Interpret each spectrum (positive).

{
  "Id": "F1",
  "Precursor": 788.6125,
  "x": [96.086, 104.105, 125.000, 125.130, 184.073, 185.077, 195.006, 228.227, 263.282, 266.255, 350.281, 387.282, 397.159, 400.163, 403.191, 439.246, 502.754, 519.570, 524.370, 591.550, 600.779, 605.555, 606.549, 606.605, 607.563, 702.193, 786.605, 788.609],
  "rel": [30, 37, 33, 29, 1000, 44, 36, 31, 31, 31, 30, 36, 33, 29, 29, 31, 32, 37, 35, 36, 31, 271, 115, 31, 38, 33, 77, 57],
  "annotation": ["", "", "", "", "C5H15NO4P+", "", "", "", "", "", "", "", "", "", "", "", "", "", "", "", "", "C42H71NO+•", "", "", "", "", "", ""]
}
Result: Likely formula C44H86NO8P ([M+H]+, ion C44H87NO8P+). Class: Glycerophospholipids. (p = 0.92). RT 8.6 min.

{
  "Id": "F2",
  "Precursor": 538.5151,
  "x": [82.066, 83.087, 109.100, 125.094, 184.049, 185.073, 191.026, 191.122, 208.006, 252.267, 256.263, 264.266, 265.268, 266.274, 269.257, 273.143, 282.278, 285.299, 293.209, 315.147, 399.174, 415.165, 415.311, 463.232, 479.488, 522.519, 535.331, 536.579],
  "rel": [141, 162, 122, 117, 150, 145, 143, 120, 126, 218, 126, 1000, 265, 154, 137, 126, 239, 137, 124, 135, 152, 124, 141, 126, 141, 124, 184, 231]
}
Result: Ion formula probably C34H68NO3+. A better scan would help confirm this. Much of the strong signal is not assigned to this ion. RT 13.0 min.

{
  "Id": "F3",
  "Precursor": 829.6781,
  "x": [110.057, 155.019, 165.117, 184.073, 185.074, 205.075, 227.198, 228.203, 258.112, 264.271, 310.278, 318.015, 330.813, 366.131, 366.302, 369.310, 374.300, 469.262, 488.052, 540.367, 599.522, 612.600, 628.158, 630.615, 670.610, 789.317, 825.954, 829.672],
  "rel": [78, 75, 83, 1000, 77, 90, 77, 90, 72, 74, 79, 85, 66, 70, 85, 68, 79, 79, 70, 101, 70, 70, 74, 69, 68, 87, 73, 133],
  "annotation": ["", "", "", "C5H15NO4P+", "", "C14H9N2+", "", "", "C15H16NO3+", "", "", "", "", "", "", "C21H41N2O3+", "", "", "", "", "", "", "", "C42H80NO2+ (loss of C5H14NO5P)", "C44H80NO3+ (loss of C3H14NO4P)", "", "", "C47H94N2O7P+ (precursor)"]
}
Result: Ion formula probably C47H94N2O7P+. (p = 0.74). RT 8.9 min.

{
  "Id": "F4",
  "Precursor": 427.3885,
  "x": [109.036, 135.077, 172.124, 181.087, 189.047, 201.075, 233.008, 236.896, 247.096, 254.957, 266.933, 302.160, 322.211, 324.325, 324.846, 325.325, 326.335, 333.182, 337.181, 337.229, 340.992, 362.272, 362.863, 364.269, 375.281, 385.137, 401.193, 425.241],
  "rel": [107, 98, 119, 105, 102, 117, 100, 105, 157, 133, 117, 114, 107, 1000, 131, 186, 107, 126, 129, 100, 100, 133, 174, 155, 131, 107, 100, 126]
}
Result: Ion formula probably C25H51N2O3+. A better scan would help confirm this. Much of the strong signal is not assigned to this ion. RT 6.7 min.

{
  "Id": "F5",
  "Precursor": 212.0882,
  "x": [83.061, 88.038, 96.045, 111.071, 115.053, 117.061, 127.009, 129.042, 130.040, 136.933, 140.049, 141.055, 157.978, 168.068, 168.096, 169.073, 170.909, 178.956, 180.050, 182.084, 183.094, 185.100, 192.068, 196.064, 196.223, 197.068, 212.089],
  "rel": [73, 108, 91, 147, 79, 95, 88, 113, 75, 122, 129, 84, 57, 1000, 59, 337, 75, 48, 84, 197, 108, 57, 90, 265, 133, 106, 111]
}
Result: No confident formula. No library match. RT 2.1 min.

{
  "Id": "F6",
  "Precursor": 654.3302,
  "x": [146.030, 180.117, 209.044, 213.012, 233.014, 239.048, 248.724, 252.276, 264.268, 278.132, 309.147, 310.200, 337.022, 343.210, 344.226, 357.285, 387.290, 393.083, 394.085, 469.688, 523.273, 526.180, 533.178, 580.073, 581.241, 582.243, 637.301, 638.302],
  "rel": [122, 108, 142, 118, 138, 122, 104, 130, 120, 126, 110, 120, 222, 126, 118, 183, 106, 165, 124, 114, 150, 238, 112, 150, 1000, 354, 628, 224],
  "annotation": ["", "", "C10H9O5+", "", "", "", "", "", "C18H34N+", "", "", "C17H28NO4+", "", "", "", "", "C25H39O3+", "C15H23O8P2+", "", "", "C28H45O5P2+ (loss of C5H9NO3)", "", "", "", "C29H43O8P2+ (loss of C4H11N)", "", "C33H51O8P2+ (loss of NH3)", ""]
}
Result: Ion formula probably C33H54NO8P2+. This spectrum alone may not be enough to confirm it. (p = 0.55). RT 8.8 min.

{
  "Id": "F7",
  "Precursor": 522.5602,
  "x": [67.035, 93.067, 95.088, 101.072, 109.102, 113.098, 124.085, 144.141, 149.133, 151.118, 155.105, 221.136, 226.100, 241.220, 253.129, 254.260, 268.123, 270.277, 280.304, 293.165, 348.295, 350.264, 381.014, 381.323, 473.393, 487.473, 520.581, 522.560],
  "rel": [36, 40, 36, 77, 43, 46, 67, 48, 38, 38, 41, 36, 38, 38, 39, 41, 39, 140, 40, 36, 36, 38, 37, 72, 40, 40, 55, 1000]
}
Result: Fragments with one fitting formula: 149.133 C11H17+, 109.102 C8H13+, 101.072 C4H9N2O+. No confident formula. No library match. RT 10.3 min.

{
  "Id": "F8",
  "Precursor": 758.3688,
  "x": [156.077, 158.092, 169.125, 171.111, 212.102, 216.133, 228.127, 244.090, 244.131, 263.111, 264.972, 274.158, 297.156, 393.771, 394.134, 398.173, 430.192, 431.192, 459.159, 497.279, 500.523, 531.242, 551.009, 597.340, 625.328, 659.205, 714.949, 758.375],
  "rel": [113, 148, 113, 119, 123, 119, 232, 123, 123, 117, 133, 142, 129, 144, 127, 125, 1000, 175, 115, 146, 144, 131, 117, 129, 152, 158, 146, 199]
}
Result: No confident formula. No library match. RT 2.9 min.

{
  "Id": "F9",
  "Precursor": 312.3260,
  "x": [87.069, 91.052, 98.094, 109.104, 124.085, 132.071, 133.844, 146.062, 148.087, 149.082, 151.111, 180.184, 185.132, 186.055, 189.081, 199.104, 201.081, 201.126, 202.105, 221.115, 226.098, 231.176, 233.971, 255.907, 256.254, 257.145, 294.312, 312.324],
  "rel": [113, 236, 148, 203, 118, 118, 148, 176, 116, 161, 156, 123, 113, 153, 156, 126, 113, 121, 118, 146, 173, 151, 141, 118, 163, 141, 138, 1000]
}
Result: Ion formula probably C20H42NO+. Much of the strong signal is not assigned to this ion. RT 10.7 min.

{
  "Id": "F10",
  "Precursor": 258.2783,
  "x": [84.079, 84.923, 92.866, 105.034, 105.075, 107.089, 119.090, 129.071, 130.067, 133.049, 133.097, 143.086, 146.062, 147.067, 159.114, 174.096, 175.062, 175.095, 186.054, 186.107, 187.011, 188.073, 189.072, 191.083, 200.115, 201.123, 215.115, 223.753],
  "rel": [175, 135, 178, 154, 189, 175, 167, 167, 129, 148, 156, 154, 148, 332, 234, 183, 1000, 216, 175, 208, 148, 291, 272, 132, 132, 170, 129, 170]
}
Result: No confident formula. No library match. RT 7.8 min.

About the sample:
Organism or sample type: Pseudomonas aeruginosa
Instrument: maXis
Treatment: no bicarbonate (control)
Strain: PACF09
Title: Bicarbonate and Pseudomonas 3D
Accession: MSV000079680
